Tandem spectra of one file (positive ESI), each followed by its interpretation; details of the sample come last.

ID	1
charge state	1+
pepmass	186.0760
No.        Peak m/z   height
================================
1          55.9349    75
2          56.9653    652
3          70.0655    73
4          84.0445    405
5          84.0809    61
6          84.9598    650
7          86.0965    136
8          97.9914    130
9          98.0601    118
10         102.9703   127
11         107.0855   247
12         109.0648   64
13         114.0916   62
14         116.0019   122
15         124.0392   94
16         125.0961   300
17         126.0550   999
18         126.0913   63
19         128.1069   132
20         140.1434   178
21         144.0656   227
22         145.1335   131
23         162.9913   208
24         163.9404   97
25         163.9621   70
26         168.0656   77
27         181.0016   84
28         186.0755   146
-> The ion is C8H12NO4+. Observed at 69 s.

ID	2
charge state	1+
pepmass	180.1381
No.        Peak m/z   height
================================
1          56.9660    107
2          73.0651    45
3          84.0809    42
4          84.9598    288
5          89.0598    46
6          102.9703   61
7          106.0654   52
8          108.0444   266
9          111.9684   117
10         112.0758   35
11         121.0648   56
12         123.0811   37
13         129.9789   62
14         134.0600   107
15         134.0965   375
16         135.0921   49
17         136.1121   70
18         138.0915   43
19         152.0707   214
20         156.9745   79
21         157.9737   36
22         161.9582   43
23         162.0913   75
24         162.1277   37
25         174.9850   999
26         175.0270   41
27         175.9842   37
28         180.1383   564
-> Ion formula probably C11H18NO+. This scan alone may not settle the call. Much of the strong signal is not assigned to this ion. Observed at 70 s.

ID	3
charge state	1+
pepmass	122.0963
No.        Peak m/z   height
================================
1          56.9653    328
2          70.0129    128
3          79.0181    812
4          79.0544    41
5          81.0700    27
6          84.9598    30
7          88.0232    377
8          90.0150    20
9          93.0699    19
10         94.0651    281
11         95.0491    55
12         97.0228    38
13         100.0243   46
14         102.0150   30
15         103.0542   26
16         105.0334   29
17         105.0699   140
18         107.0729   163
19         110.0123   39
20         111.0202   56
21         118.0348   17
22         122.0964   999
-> C8H12N+; most likely C8H11N as [M+H]+. No structure assigned. Observed at 70 s.

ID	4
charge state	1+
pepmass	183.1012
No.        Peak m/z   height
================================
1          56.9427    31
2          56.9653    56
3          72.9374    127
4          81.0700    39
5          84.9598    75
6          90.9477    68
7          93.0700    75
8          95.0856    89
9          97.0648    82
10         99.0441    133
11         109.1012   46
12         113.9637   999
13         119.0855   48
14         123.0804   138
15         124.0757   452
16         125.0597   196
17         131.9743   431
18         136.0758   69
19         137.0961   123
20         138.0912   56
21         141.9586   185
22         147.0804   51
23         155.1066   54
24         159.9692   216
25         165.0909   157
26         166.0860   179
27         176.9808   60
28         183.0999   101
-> Ion formula probably C10H15O3+. Much of the strong signal is not assigned to this ion. Observed at 74 s.

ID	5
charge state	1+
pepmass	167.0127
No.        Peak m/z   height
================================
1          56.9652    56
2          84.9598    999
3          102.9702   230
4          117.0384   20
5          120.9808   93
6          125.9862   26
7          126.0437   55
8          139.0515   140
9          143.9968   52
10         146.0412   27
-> Likely inorganic or metal-containing ion. Estimated probability 0.80. Observed at 75 s.

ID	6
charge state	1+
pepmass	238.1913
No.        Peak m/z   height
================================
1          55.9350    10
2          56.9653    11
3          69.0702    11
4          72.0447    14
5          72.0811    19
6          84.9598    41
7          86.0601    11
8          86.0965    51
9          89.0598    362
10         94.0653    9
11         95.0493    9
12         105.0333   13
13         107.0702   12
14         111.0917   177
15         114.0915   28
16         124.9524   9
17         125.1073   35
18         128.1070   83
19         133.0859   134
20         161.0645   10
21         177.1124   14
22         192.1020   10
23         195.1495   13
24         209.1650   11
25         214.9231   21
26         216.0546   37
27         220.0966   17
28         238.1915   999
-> Ion formula probably C13H24N3O+. Another ion of the same compound would help confirm this. Observed at 76 s.

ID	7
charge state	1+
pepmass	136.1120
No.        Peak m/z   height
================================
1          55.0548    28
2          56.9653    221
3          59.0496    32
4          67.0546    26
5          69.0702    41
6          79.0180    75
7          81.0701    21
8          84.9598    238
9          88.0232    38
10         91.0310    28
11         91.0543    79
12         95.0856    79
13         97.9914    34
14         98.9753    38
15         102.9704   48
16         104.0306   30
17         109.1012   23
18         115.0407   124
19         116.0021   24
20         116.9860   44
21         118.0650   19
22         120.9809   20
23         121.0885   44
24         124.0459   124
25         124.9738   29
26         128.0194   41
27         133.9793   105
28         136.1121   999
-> Ion formula probably C9H14N+. Observed at 76 s.

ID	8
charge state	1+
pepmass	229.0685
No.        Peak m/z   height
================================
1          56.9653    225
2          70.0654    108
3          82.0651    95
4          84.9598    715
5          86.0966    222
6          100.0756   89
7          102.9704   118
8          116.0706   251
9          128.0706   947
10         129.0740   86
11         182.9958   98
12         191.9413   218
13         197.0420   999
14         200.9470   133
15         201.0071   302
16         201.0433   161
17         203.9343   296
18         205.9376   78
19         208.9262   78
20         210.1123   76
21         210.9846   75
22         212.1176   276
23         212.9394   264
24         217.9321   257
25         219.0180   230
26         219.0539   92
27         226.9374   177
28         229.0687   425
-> Losses from the precursor: CH4O to 197.0420. Fragments with one fitting formula: 82.0651 C5H8N+, 70.0654 C4H8N+. Observed at 78 s.

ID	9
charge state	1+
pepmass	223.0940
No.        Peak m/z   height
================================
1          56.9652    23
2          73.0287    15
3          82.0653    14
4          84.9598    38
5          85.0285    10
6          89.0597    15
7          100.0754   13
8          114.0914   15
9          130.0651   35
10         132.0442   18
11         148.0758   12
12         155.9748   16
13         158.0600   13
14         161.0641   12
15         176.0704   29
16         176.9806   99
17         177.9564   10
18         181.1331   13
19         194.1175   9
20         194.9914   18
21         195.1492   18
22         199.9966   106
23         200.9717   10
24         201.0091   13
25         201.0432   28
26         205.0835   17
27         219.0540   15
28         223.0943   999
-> Ion formula probably C10H16NaO4+. Another ion of the same compound would help confirm this. Observed at 79 s.

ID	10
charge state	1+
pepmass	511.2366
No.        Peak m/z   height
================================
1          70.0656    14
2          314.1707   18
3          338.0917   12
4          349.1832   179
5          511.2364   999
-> C20H40NaO13+; most likely C20H40O13 as [M+Na]+. No structure assigned. Class: Organooxygen compounds. Another ion of the same compound would help confirm this. Estimated probability 0.83. Observed at 80 s.
Peaks: 511.2364 precursor | 349.1832 C14H30NaO8+

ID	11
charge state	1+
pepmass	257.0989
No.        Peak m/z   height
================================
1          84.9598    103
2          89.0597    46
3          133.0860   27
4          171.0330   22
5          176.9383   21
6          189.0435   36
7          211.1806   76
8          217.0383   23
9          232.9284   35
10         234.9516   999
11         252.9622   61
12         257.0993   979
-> Ion formula probably C10H18NaO6+. Another ion of the same compound would help confirm this. Observed at 81 s.

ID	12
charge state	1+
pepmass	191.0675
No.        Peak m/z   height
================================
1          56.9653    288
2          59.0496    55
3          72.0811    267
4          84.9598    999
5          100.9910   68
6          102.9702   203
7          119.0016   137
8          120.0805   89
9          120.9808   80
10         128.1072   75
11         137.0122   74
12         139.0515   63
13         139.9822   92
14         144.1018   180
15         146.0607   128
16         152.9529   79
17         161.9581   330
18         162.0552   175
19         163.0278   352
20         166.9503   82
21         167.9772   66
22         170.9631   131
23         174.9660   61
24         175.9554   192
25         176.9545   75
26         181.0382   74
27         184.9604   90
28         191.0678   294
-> Fragments with one fitting formula: 59.0496 C3H7O+. Observed at 84 s.

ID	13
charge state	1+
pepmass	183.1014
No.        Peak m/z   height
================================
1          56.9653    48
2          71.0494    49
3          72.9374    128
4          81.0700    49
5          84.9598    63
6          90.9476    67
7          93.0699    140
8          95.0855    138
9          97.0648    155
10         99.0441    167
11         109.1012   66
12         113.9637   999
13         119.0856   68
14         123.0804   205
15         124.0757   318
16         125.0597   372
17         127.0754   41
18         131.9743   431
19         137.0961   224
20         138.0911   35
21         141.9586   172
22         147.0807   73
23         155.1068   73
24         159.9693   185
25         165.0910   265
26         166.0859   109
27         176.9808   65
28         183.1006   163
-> C10H15O3+; most likely C10H14O3 as [M+H]+. No structure assigned. Much of the strong signal is not assigned to this ion. Observed at 85 s.

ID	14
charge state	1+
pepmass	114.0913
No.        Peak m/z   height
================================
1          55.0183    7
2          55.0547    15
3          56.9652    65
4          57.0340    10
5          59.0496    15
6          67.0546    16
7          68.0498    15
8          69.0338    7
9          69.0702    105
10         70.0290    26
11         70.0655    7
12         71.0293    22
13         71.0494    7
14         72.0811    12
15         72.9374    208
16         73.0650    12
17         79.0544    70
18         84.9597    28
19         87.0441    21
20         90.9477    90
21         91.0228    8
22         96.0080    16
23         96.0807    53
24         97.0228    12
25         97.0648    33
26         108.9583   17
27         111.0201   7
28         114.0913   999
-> The ion is C6H12NO+. Observed at 85 s.

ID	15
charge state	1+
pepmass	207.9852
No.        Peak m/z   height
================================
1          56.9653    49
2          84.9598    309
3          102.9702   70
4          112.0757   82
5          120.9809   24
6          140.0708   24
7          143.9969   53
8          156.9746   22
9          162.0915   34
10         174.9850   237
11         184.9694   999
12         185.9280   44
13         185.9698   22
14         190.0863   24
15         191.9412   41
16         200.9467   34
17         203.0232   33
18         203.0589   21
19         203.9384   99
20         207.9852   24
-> Probably not a sample metabolite as such: calcium adduct ion, CaC6H6N3OS+. Estimated probability 0.63. Observed at 87 s.

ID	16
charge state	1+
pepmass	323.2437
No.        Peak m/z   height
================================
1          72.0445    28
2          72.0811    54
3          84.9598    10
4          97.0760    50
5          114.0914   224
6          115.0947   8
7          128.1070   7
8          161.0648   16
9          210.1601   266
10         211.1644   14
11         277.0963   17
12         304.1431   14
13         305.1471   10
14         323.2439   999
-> Candidate ion formulas, none certain: C17H31N4O2+ 0.51. The first would be C17H30N4O2 as [M+H]+. Under C17H31N4O2+: fragment formulas: 210.1601 C11H20N3O+, 114.0914 C6H12NO+, 97.0760 C5H9N2+, 72.0811 C4H10N+, 72.0445 C3H6NO+. Observed at 88 s.

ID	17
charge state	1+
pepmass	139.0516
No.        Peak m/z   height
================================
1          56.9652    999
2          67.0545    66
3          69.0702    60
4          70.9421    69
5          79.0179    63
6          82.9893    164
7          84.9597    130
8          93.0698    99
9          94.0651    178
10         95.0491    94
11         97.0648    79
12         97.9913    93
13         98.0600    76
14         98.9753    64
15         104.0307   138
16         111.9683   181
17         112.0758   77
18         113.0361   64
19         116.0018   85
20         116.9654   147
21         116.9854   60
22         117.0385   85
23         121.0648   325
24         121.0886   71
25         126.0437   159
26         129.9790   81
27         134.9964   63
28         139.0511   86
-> Losses from the precursor: C4H8 to 82.9893. Fragments with one fitting formula: 95.0491 C6H7O+, 79.0179 C5H3O+, 67.0545 C5H7+. Observed at 89 s.

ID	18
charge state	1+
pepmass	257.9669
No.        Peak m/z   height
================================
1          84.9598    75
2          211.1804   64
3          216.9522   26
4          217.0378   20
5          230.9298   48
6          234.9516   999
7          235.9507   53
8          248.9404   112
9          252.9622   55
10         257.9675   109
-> Likely inorganic or metal-containing ion. Estimated probability 0.80. Observed at 90 s.

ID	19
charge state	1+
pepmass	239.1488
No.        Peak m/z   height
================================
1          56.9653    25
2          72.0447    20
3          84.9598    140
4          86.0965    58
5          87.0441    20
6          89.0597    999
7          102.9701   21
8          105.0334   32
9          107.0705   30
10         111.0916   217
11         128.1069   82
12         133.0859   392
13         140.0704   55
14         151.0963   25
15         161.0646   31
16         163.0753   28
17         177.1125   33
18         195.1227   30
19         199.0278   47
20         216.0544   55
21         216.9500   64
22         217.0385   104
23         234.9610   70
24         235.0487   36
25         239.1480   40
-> [M+H]+ of C10H22O6, probably pentaethylene glycol, OCCOCCOCCOCCOCCO. Class: Organooxygen compounds. Estimated probability 0.83. Observed at 91 s.
Peaks: 239.1480 precursor | 89.0597 C4H9O2+ (piece *CCOCCO)
Candidates for C10H22O6 [M+H]+, with the chance of each: 83% pentaethylene glycol, OCCOCCOCCOCCOCCO | 17% none of these

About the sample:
Organism: Homo sapiens
Mass spectrometer: Q Exactive
Study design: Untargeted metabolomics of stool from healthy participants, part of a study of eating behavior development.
Method: C18 RP-UHPLC, Q Exactive, positive mode
Material: stool
Clinical group: healthy
Extract: ethanol-water (9:1)
Data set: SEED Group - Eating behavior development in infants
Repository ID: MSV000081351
